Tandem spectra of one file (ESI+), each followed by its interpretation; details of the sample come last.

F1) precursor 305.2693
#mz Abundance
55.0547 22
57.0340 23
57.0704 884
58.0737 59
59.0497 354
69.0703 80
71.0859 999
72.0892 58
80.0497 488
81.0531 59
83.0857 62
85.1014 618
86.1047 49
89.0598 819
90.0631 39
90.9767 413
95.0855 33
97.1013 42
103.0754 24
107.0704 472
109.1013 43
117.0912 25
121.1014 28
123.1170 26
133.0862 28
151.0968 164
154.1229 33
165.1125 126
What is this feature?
Tentatively 2-[2-(2-undecoxyethoxy)ethoxy]ethanol, CCCCCCCCCCCOCCOCCOCCO or a related isomer (C17H36O4, [M+H]+). Class: Organooxygen compounds. Elutes at 344 s.
Ranked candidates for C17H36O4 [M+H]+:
2-[2-(2-undecoxyethoxy)ethoxy]ethanol, CCCCCCCCCCCOCCOCCOCCO: 61%
something else: 39%
Peak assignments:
m/z 57.0704 C4H9+
m/z 59.0497 C3H7O+
m/z 69.0703 C5H9+
m/z 71.0859 C5H11+
m/z 83.0857 C6H11+
m/z 85.1014 C6H13+
m/z 97.1013 C7H13+
m/z 107.0704 C4H11O3+
m/z 109.1013 C8H13+
m/z 151.0968 C6H15O4+
m/z 165.1125 C7H17O4+

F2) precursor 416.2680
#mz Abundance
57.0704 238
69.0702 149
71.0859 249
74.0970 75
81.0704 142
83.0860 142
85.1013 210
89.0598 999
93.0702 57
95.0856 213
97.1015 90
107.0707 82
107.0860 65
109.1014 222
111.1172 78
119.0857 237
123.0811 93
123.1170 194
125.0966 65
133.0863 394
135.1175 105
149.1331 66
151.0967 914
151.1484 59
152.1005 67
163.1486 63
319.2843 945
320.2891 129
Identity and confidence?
Tentatively 2-[2-(2-dodecoxyethoxy)ethoxy]ethyl hydrogen sulfate, CCCCCCCCCCCCOCCOCCOCCOS(=O)(=O)O or a related isomer (C18H38O7S, [M+NH4]+). Class: Organic sulfuric acids and derivatives. Elutes at 348 s.
Ranked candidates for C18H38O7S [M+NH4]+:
2-[2-(2-dodecoxyethoxy)ethoxy]ethyl hydrogen sulfate, CCCCCCCCCCCCOCCOCCOCCOS(=O)(=O)O: 56%
something else: 44%
Peak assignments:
m/z 57.0704 C4H9+
m/z 69.0702 C5H9+
m/z 71.0859 C5H11+
m/z 81.0704 C6H9+
m/z 83.0860 C6H11+
m/z 85.1013 C6H13+
m/z 89.0598 C4H9O2+
m/z 93.0702 C7H9+
m/z 95.0856 C7H11+
m/z 97.1015 C7H13+
m/z 107.0707 C4H11O3+
m/z 107.0860 C8H11+
m/z 109.1014 C8H13+
m/z 111.1172 C8H15+
m/z 119.0857 C9H11+
m/z 123.1170 C9H15+
m/z 125.0966 C8H13O+
m/z 133.0863 C6H13O3+
m/z 135.1175 C10H15+
m/z 149.1331 C11H17+
m/z 151.0967 C6H15O4+
m/z 151.1484 C11H19+
m/z 163.1486 C12H19+
m/z 319.2843 C18H39O4+ (loss of H3NO3S)

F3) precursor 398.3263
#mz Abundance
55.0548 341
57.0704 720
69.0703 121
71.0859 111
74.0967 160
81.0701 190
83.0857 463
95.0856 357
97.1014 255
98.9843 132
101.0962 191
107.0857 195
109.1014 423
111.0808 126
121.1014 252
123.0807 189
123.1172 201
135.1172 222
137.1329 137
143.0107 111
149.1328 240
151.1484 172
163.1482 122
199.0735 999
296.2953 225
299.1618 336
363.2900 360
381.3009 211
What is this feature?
Tentative composition C23H44NO4+. Elutes at 348 s.
Peak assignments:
m/z 55.0548 C4H7+
m/z 57.0704 C4H9+
m/z 69.0703 C5H9+
m/z 71.0859 C5H11+
m/z 81.0701 C6H9+
m/z 83.0857 C6H11+
m/z 95.0856 C7H11+
m/z 97.1014 C7H13+
m/z 101.0962 C6H13O+
m/z 107.0857 C8H11+
m/z 109.1014 C8H13+
m/z 111.0808 C7H11O+
m/z 121.1014 C9H13+
m/z 123.1172 C9H15+
m/z 135.1172 C10H15+
m/z 137.1329 C10H17+
m/z 149.1328 C11H17+
m/z 151.1484 C11H19+
m/z 163.1482 C12H19+
m/z 296.2953 C19H38NO+
m/z 363.2900 C23H39O3+ (loss of H2O + NH3)
m/z 381.3009 C23H41O4+ (loss of NH3)

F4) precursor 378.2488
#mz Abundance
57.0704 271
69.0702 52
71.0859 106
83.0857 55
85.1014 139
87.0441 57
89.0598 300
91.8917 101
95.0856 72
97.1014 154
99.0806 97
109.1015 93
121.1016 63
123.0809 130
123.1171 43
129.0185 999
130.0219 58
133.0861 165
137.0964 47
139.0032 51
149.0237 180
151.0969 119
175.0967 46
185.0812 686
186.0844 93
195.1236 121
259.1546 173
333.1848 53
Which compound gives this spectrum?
Small ions: 151.0969 C6H15O4+, 133.0861 C6H13O3+, 129.0185 C5H5O4+, 121.1016 C9H13+, 109.1015 C8H13+, 99.0806 C6H11O+, 97.1014 C7H13+, 95.0856 C7H11+, 89.0598 C4H9O2+, 87.0441 C4H7O2+, 85.1014 C6H13+, 83.0857 C6H11+, 71.0859 C5H11+, 69.0702 C5H9+, 57.0704 C4H9+. No formula scored well. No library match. Elutes at 349 s.

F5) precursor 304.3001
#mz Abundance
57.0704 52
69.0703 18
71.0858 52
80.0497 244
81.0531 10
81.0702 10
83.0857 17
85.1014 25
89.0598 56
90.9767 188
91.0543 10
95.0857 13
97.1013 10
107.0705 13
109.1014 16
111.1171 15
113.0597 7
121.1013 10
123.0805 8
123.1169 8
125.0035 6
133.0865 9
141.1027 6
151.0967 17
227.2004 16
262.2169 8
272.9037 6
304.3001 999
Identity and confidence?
[M]+ of C21H38N; probably Cetylpyridinium, CCCCCCCCCCCCCCCC[n+]1ccccc1 or a near isomer. Class: Pyridines and derivatives. Elutes at 350 s.
Ranked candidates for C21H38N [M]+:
Cetylpyridinium, CCCCCCCCCCCCCCCC[n+]1ccccc1: 79%
1-[(4S)-4-methylpentadecyl]pyridin-1-ium, CCCCCCCCCCCC(C)CCC[n+]1ccccc1: 3%
something else: 18%
Peak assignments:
m/z 57.0704 C4H9+
m/z 69.0703 C5H9+
m/z 71.0858 C5H11+
m/z 80.0497 C5H6N+
m/z 81.0702 C6H9+
m/z 83.0857 C6H11+
m/z 85.1014 C6H13+
m/z 91.0543 C7H7+
m/z 95.0857 C7H11+
m/z 97.1013 C7H13+
m/z 109.1014 C8H13+
m/z 111.1171 C8H15+
m/z 121.1013 C9H13+
m/z 304.3001 precursor

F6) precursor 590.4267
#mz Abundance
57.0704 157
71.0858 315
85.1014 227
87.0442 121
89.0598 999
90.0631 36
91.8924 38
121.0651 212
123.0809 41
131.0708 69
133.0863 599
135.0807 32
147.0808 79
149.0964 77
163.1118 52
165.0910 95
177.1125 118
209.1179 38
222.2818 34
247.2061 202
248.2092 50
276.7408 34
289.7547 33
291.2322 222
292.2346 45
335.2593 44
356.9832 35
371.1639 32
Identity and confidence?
Tentatively CCCCCCCCCc1ccc(OCCOCCOCCOCCOCCOCCOCCOCCO)cc1 or a related isomer (C31H56O9, [M+NH4]+). Class: Phenol ethers. Elutes at 351 s.
Ranked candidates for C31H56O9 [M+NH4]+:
CCCCCCCCCc1ccc(OCCOCCOCCOCCOCCOCCOCCOCCO)cc1: 42%
CCCCCCC(C)(C)c1ccc(OCCOCCOCCOCCOCCOCCOCCOCCO)cc1: 7%
CCC(C)CCC(CC)c1ccc(OCCOCCOCCOCCOCCOCCOCCOCCO)cc1: 3%
something else: 48%
Peak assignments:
m/z 57.0704 C4H9+
m/z 71.0858 C5H11+
m/z 85.1014 C6H13+
m/z 87.0442 C4H7O2+
m/z 121.0651 C8H9O+
m/z 131.0708 C6H11O3+
m/z 147.0808 C10H11O+
m/z 149.0964 C10H13O+
m/z 163.1118 C11H15O+
m/z 165.0910 C10H13O2+
m/z 247.2061 C17H27O+
m/z 291.2322 C19H31O2+

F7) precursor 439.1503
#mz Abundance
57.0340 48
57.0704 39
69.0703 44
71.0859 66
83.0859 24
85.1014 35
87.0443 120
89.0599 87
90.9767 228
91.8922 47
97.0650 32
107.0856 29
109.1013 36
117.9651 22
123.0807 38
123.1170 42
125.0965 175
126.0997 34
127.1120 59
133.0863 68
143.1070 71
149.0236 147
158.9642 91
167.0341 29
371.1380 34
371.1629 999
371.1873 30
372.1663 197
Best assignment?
Small ions: 143.1070 C8H15O2+, 133.0863 C6H13O3+, 127.1120 C8H15O+, 125.0965 C8H13O+, 89.0599 C4H9O2+, 87.0443 C4H7O2+, 71.0859 C5H11+. No formula scored well. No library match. Elutes at 352 s.

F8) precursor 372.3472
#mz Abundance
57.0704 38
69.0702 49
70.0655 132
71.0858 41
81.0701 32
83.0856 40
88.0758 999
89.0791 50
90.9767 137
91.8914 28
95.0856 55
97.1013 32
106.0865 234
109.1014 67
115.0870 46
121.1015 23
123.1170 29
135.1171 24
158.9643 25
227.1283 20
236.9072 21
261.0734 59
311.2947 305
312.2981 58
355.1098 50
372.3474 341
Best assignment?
Likely formula C22H45NO3 ([M+H]+, ion C22H46NO3+). Class: Fatty Acyls. Elutes at 352 s.
Ranked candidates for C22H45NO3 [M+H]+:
N,N-bis(2-hydroxyethyl)octadecanamide, CCCCCCCCCCCCCCCCCC(=O)N(CCO)CCO: 30%
2-(2-hydroxyethylamino)ethyl octadecanoate, CCCCCCCCCCCCCCCCCC(=O)OCCNCCO: 7%
something else: 63%
Peak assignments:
m/z 69.0702 C5H9+
m/z 70.0655 C4H8N+
m/z 71.0858 C5H11+
m/z 83.0856 C6H11+
m/z 88.0758 C4H10NO+
m/z 95.0856 C7H11+
m/z 106.0865 C4H12NO2+
m/z 109.1014 C8H13+
m/z 311.2947 C20H39O2+ (loss of C2H7NO)
m/z 372.3474 precursor

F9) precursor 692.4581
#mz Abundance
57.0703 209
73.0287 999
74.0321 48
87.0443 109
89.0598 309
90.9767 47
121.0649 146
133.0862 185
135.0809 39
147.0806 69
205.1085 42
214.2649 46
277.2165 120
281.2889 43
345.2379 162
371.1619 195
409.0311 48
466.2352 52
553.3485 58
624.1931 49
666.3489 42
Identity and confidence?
Likely formula C35H62O12 ([M+NH4]+, ion C35H66NO12+). Class: Benzene and substituted derivatives. Elutes at 352 s.
Ranked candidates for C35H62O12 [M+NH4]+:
CC(C)(C)CC(C)(C)c1ccc(OCCOCCOCCOCCOCCOCCOCCOCCOCCOCCOC=O)cc1 (in silico): 15%
something else: 85%
Peak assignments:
m/z 57.0703 C4H9+
m/z 73.0287 C3H5O2+
m/z 87.0443 C4H7O2+
m/z 89.0598 C4H9O2+
m/z 121.0649 C8H9O+
m/z 133.0862 C6H13O3+
m/z 147.0806 C10H11O+
m/z 277.2165 C18H29O2+

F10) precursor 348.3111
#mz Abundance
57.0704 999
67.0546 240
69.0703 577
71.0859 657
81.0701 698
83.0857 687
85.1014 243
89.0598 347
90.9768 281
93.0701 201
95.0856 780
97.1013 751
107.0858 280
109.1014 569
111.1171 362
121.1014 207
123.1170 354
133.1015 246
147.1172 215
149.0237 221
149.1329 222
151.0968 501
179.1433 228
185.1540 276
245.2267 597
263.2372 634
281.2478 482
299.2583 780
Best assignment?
Likely formula C19H38O4 ([M+NH4]+, ion C19H42NO4+). Class: Fatty Acyls. Elutes at 354 s.
Ranked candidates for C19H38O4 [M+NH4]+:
10-hydroxy-9-methoxyoctadecanoic acid, CCCCCCCCC(O)C(CCCCCCCC(=O)O)OC: 5%
9-hydroxy-10-methoxyoctadecanoic acid, CCCCCCCCC(OC)C(O)CCCCCCCC(=O)O: 5%
something else: 90%
Peak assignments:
m/z 57.0704 C4H9+
m/z 67.0546 C5H7+
m/z 69.0703 C5H9+
m/z 71.0859 C5H11+
m/z 81.0701 C6H9+
m/z 83.0857 C6H11+
m/z 85.1014 C6H13+
m/z 93.0701 C7H9+
m/z 95.0856 C7H11+
m/z 97.1013 C7H13+
m/z 107.0858 C8H11+
m/z 109.1014 C8H13+
m/z 111.1171 C8H15+
m/z 121.1014 C9H13+
m/z 123.1170 C9H15+
m/z 133.1015 C10H13+
m/z 147.1172 C11H15+
m/z 149.1329 C11H17+
m/z 151.0968 C6H15O4+
m/z 179.1433 C12H19O+
m/z 185.1540 C11H21O2+
m/z 245.2267 C18H29+
m/z 263.2372 C18H31O+ (loss of CH11NO3)
m/z 281.2478 C18H33O2+ (loss of CH9NO2)
m/z 299.2583 C18H35O3+ (loss of CH7NO)

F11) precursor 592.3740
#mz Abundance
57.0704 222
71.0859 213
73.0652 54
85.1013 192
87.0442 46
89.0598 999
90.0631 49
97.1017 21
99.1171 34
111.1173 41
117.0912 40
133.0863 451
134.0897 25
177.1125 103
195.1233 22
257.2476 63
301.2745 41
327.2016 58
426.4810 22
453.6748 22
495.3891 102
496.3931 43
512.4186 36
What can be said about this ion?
Tentatively CCCCCCCCCCCCOCCOCCOCCOCCOCCOCCOCCOS(=O)(=O)O or a related isomer (C26H54O11S, [M+NH4]+). Class: Organic sulfuric acids and derivatives. Elutes at 355 s.
Ranked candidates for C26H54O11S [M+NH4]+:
CCCCCCCCCCCCOCCOCCOCCOCCOCCOCCOCCOS(=O)(=O)O: 63%
something else: 37%
Peak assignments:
m/z 57.0704 C4H9+
m/z 71.0859 C5H11+
m/z 73.0652 C4H9O+
m/z 85.1013 C6H13+
m/z 87.0442 C4H7O2+
m/z 89.0598 C4H9O2+
m/z 111.1173 C8H15+
m/z 117.0912 C6H13O2+
m/z 133.0863 C6H13O3+
m/z 177.1125 C8H17O4+
m/z 257.2476 C16H33O2+
m/z 301.2745 C18H37O3+
m/z 327.2016 C14H31O8+
m/z 495.3891 C26H55O8+ (loss of H3NO3S)

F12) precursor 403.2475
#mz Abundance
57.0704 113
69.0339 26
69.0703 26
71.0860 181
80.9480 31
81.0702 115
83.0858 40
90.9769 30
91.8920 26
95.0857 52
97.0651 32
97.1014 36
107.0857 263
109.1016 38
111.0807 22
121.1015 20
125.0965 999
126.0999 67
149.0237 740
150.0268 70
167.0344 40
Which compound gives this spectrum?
Likely formula C24H34O5 ([M+H]+, ion C24H35O5+). Class: Benzene and substituted derivatives. Elutes at 356 s.
Peak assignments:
m/z 57.0704 C4H9+
m/z 71.0860 C5H11+
m/z 81.0702 C6H9+
m/z 83.0858 C6H11+
m/z 95.0857 C7H11+
m/z 107.0857 C8H11+
m/z 125.0965 C8H13O+
m/z 149.0237 C8H5O3+

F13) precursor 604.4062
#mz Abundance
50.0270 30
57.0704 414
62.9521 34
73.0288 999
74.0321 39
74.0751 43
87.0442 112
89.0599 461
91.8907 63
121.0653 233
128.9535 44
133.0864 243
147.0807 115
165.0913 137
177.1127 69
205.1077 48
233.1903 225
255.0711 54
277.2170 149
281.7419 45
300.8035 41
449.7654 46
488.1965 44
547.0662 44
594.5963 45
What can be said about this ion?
Likely formula C31H54O10 ([M+NH4]+, ion C31H58NO10+). Elutes at 356 s.
Ranked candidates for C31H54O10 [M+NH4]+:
CC(C)(C)CC(C)(C)c1ccc(OCCOCCOCCOCCOCCOCCOCCOCCOC=O)cc1 (in silico): 17%
something else: 83%
Peak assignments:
m/z 57.0704 C4H9+
m/z 73.0288 C3H5O2+
m/z 87.0442 C4H7O2+
m/z 89.0599 C4H9O2+
m/z 121.0653 C8H9O+
m/z 133.0864 C6H13O3+
m/z 147.0807 C10H11O+
m/z 165.0913 C10H13O2+
m/z 177.1127 C8H17O4+
m/z 205.1077 C9H17O5+
m/z 233.1903 C16H25O+
m/z 255.0711 C8H15O9+
m/z 277.2170 C18H29O2+

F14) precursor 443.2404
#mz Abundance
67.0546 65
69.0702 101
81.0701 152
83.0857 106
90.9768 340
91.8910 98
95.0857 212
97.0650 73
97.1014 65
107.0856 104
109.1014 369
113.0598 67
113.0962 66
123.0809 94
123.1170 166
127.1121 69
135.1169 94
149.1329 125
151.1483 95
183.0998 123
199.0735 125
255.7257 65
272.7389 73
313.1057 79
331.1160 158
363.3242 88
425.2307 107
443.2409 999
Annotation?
Tentative composition C24H36NaO6+. Elutes at 358 s.
Peak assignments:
m/z 67.0546 C5H7+
m/z 69.0702 C5H9+
m/z 81.0701 C6H9+
m/z 83.0857 C6H11+
m/z 95.0857 C7H11+
m/z 97.0650 C6H9O+
m/z 97.1014 C7H13+
m/z 107.0856 C8H11+
m/z 109.1014 C8H13+
m/z 113.0598 C6H9O2+
m/z 113.0962 C7H13O+
m/z 123.1170 C9H15+
m/z 127.1121 C8H15O+
m/z 135.1169 C10H15+
m/z 149.1329 C11H17+
m/z 151.1483 C11H19+
m/z 183.0998 C8H16NaO3+
m/z 199.0735 C11H12NaO2+
m/z 313.1057 C16H18NaO5+
m/z 331.1160 C16H20NaO6+
m/z 425.2307 C24H34NaO5+ (loss of H2O)
m/z 443.2409 precursor

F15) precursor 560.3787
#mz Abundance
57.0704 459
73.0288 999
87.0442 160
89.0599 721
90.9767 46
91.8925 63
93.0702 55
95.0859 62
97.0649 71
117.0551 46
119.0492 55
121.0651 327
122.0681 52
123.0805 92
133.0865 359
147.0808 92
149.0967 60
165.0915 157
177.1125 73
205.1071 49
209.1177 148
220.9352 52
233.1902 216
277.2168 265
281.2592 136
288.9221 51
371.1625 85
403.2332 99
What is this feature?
Likely formula C29H50O9 ([M+NH4]+, ion C29H54NO9+). Class: Benzene and substituted derivatives. Elutes at 358 s.
Ranked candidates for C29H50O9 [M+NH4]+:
CC(C)(C)CC(C)(C)c1ccc(OCCOCCOCCOCCOCCOCCOCCOC=O)cc1 (in silico): 16%
something else: 84%
Peak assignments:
m/z 57.0704 C4H9+
m/z 73.0288 C3H5O2+
m/z 87.0442 C4H7O2+
m/z 89.0599 C4H9O2+
m/z 93.0702 C7H9+
m/z 95.0859 C7H11+
m/z 97.0649 C6H9O+
m/z 117.0551 C5H9O3+
m/z 119.0492 C8H7O+
m/z 121.0651 C8H9O+
m/z 133.0865 C6H13O3+
m/z 147.0808 C10H11O+
m/z 149.0967 C10H13O+
m/z 165.0915 C10H13O2+
m/z 177.1125 C8H17O4+
m/z 205.1071 C9H17O5+
m/z 209.1177 C12H17O3+
m/z 233.1902 C16H25O+
m/z 277.2168 C18H29O2+
m/z 403.2332 C20H35O8+

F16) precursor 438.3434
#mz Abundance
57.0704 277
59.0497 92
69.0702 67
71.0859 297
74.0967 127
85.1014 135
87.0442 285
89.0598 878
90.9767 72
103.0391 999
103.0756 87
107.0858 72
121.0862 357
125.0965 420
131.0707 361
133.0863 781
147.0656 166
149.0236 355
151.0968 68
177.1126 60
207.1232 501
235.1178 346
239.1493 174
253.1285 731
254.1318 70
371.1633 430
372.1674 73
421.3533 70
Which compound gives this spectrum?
Likely formula C22H44O7 ([M+NH4]+, ion C22H48NO7+). Class: Carboxylic acids and derivatives. Elutes at 360 s.
Ranked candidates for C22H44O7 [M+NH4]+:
3,6,9,12,15-Pentaoxaheptacosanoicacid, CCCCCCCCCCCCOCCOCCOCCOCCOCC(=O)O: 15%
CCCCCCCCCCCCOC(=O)COCCOCCOCCOCCO (in silico): 4%
something else: 81%
Peak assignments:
m/z 57.0704 C4H9+
m/z 59.0497 C3H7O+
m/z 69.0702 C5H9+
m/z 71.0859 C5H11+
m/z 85.1014 C6H13+
m/z 87.0442 C4H7O2+
m/z 89.0598 C4H9O2+
m/z 103.0391 C4H7O3+
m/z 103.0756 C5H11O2+
m/z 107.0858 C8H11+
m/z 121.0862 C5H13O3+
m/z 125.0965 C8H13O+
m/z 131.0707 C6H11O3+
m/z 133.0863 C6H13O3+
m/z 147.0656 C6H11O4+
m/z 151.0968 C6H15O4+
m/z 177.1126 C8H17O4+
m/z 207.1232 C9H19O5+
m/z 235.1178 C10H19O6+
m/z 239.1493 C10H23O6+
m/z 253.1285 C10H21O7+

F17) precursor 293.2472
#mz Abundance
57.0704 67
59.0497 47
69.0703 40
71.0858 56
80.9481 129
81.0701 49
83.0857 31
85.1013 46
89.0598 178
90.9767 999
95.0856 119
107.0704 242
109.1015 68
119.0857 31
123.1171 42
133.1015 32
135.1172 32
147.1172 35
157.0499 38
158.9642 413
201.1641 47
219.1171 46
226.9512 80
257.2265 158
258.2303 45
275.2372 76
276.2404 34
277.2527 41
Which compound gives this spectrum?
Tentative composition C19H33O2+. This scan alone may not settle the call. Some main peaks are unassigned, so the spectrum may be mixed. Elutes at 365 s.

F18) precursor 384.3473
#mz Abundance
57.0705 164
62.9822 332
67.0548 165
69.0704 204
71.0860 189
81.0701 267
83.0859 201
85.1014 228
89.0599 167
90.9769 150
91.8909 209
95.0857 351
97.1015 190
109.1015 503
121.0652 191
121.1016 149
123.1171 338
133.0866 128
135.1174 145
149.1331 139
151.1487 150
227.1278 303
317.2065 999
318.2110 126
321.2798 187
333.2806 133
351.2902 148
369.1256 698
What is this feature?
Small ions: 151.1487 C11H19+, 149.1331 C11H17+, 135.1174 C10H15+, 133.0866 C6H13O3+, 123.1171 C9H15+, 121.1016 C9H13+, 121.0652 C8H9O+, 109.1015 C8H13+, 97.1015 C7H13+, 95.0857 C7H11+, 89.0599 C4H9O2+, 85.1014 C6H13+, 83.0859 C6H11+, 81.0701 C6H9+, 71.0860 C5H11+, 69.0704 C5H9+, 67.0548 C5H7+, 57.0705 C4H9+. No formula scored well. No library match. Elutes at 365 s.

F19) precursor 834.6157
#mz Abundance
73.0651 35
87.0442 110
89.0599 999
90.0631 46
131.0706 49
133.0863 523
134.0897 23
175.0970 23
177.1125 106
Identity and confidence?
Tentatively CCCCCCCCCCCCCOCCOCCOCCOCCOCCOCCOCCOCCOCCOCCOCCOCCOCCOCCO or a related isomer (C41H84O15, [M+NH4]+). Elutes at 365 s.
Ranked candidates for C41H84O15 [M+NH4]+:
CCCCCCCCCCCCCOCCOCCOCCOCCOCCOCCOCCOCCOCCOCCOCCOCCOCCOCCO: 37%
CC(C)CCCCCCCCCCOCCOCCOCCOCCOCCOCCOCCOCCOCCOCCOCCOCCOCCOCCO: 5%
something else: 58%
Peak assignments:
m/z 87.0442 C4H7O2+
m/z 89.0599 C4H9O2+
m/z 131.0706 C6H11O3+
m/z 133.0863 C6H13O3+
m/z 177.1125 C8H17O4+

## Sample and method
Mass spectrometer: Q Exactive
Run details: run type: blank
Dataset: U19 T1000 Serum Untargeted Metabolomics
Tags: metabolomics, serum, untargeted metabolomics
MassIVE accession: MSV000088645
